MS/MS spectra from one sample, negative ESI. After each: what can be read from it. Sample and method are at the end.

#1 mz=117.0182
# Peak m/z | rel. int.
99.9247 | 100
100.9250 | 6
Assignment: Ion formula C4H5O4-; adduct and structure open.

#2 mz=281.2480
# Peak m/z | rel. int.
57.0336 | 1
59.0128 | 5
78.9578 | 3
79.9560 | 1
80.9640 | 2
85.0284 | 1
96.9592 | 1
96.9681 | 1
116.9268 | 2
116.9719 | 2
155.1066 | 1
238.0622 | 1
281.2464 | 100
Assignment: A weak lead: FA 18:1, C18H34O2, [M-H]-.

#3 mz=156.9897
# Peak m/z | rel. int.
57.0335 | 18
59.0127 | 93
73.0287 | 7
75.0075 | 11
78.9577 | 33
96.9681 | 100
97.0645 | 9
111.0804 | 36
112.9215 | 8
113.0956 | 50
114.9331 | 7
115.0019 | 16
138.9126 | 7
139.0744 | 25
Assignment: Losses from the precursor: C2H4O2 to 96.9681, H3PO4 to 59.0127. Small ions: 75.0075 C2H3O3-, 73.0287 C3H5O2-, 59.0127 C2H3O2-. No formula scored well. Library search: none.

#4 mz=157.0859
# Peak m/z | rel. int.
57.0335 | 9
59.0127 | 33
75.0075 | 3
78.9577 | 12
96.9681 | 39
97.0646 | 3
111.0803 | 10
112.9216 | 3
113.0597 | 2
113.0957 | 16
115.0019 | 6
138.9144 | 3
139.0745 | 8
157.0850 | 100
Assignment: Ion formula C8H13O3-; adduct and structure open.
Assigned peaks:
- 157.0850 = precursor
- 139.0745 = C8H11O2-
- 113.0957 = C7H13O-
- 113.0597 = C6H9O2-
- 111.0803 = C7H11O-
- 97.0646 = C6H9O-
- 75.0075 = C2H3O3-
- 59.0127 = C2H3O2-
- 57.0335 = C3H5O-

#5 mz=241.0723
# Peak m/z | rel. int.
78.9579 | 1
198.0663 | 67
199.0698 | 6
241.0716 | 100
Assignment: Likely lumichrome, Cc1cc2nc3[nH]c(=O)[nH]c(=O)c3nc2cc1C (C12H10N4O2, [M-H]-). Class: Pteridines and derivatives.
Possible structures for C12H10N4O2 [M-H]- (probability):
- lumichrome, Cc1cc2nc3[nH]c(=O)[nH]c(=O)c3nc2cc1C (76%)
- 8,9-dimethyl-1H-pyrimido[5,4-c]cinnoline-2,4-dione, Cc1cc2nnc3c(=O)[nH]c(=O)[nH]c3c2cc1C (3%)
- something else (21%)
Assigned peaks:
- 241.0716 = precursor
- 198.0663 = C11H8N3O-

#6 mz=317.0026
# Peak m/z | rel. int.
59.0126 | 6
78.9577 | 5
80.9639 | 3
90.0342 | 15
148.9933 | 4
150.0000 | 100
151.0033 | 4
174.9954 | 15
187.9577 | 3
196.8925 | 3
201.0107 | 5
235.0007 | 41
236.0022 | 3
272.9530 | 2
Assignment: Small ions: 90.0342 C6H4N-, 59.0126 C2H3O2-. No formula scored well. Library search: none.

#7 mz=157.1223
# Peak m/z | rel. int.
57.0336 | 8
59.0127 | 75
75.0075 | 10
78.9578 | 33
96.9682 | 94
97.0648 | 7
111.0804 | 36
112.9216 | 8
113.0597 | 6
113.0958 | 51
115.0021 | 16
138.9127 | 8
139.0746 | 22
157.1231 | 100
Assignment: Likely formula C9H18O2 ([M-H]-, ion C9H17O2-).

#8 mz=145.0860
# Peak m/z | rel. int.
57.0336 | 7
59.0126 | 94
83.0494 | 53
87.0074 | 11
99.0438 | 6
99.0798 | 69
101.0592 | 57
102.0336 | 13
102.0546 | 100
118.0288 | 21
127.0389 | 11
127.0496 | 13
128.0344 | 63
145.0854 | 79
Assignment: Ion formula C7H13O3-; adduct and structure open.
Assigned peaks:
- 145.0854 = precursor
- 101.0592 = C5H9O2-
- 99.0798 = C6H11O-
- 99.0438 = C5H7O2-
- 87.0074 = C3H3O3-
- 83.0494 = C5H7O-
- 59.0126 = C2H3O2-
- 57.0336 = C3H5O-

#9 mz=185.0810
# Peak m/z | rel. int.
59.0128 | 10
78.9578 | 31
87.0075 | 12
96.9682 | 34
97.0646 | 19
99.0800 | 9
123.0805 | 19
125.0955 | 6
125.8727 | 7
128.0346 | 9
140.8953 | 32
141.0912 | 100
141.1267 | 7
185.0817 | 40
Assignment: Likely formula C9H14O4 ([M-H]-, ion C9H13O4-).
Assigned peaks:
- 185.0817 = precursor
- 141.0912 = C8H13O2-
- 123.0805 = C8H11O-
- 99.0800 = C6H11O-
- 97.0646 = C6H9O-
- 87.0075 = C3H3O3-
- 59.0128 = C2H3O2-

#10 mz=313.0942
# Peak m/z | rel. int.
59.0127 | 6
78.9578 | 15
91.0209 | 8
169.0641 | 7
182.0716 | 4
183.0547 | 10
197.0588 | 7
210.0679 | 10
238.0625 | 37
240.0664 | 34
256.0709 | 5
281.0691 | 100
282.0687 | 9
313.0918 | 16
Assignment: Losses from the precursor: C2H5NO2 to 238.0625. Small ions: 59.0127 C2H3O2-. No formula scored well. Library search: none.

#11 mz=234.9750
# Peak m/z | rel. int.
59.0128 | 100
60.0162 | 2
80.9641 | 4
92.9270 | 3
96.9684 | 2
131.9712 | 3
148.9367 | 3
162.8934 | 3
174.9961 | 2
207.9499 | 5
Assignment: Small ions: 59.0128 C2H3O2-. Tentative formulas, best first: C6H4ClN2O6- (score 0.49, explains 55%). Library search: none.

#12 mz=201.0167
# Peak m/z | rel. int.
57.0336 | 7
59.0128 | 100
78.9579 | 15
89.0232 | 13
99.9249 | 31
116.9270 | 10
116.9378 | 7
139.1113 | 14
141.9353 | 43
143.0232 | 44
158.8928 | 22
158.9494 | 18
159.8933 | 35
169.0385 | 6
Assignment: Small ions: 89.0232 C3H5O3-, 59.0128 C2H3O2-, 57.0336 C3H5O-. No formula scored well. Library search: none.

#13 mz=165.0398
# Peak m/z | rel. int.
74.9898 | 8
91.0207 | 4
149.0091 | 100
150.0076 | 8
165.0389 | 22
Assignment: Tentative composition C5H9O6-. Another ion of the same compound would help confirm this.

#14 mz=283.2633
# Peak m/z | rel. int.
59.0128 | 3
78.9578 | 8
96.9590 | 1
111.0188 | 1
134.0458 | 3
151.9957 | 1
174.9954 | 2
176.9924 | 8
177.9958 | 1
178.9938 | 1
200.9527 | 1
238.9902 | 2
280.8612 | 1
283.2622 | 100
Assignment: Tentative composition C18H35O2-.

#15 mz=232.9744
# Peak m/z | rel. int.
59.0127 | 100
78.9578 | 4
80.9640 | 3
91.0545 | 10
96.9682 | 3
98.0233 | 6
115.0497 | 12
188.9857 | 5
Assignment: Small ions: 59.0127 C2H3O2-. Tentative formulas, best first: C7H5O7S- (score 0.31, explains 40%). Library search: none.

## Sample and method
Source given for the study: Rattus norvegicus
MS platform: Thermo Q Exactive HF-X Orbitrap
Preparation in this study: Cells washed with PBS, quenched in methanol, extracted with methanol:water 4:1 by freeze-thaw, reconstituted in methanol:water 7:3. HSS T3 reversed-phase UPLC, Q Exactive HF-X, positive and negative ESI, full scan m/z 75-1000 with data-dependent MS2.
Method: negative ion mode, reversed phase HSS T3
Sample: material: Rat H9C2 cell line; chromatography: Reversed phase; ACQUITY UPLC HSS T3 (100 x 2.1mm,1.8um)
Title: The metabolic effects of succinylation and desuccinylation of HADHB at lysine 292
